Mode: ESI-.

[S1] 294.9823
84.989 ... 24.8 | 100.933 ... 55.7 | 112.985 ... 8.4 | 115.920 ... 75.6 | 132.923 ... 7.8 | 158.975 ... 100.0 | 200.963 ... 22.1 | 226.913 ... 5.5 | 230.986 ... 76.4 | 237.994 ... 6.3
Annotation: Reads as inorganic or metal-containing ion. Estimated probability 0.80. The spectrum may be mixed. RT = 665 s CE 30.

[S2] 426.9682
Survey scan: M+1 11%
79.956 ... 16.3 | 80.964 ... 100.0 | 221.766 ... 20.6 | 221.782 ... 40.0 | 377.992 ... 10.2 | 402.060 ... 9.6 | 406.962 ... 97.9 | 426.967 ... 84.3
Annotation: Reads as inorganic or metal-containing ion. This scan alone may not settle the call. Estimated probability 0.78. RT = 666 s CE 30.

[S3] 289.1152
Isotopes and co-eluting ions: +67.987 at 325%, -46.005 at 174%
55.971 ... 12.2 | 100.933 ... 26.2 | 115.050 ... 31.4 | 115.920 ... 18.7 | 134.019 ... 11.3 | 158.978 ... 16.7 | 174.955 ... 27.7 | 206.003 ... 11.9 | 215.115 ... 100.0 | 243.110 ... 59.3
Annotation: Best ion formula, uncertain: C10H17N4O6-. Estimated probability 0.72. RT = 667 s CE 30.
Peaks: 115.050 C4H7N2O2- (loss of C6H10N2O4); 215.115 C8H15N4O3- (loss of C2H2O3); 243.110 C9H15N4O4- (loss of CH2O2)

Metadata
Instrument: Thermo Q Exactive HF-X Orbitrap
Preparation in this study: Plasma fractionated by FPLC (Superose 6); lipids extracted with MTBE/methanol/water with SPLASH internal standard; reversed-phase C30 LC-MS, Q Exactive HF-X, polarity switching, 200-1400 m/z.
Run type: pooled QC
Method: reversed phase C30, polarity switching
Sample metadata: chromatography: Reversed phase; Thermo Accucore C30 (150 x 2.1 mm, 2.6 µm); material: Blood (plasma); sample source: Plasma VLDL Fraction
Dataset: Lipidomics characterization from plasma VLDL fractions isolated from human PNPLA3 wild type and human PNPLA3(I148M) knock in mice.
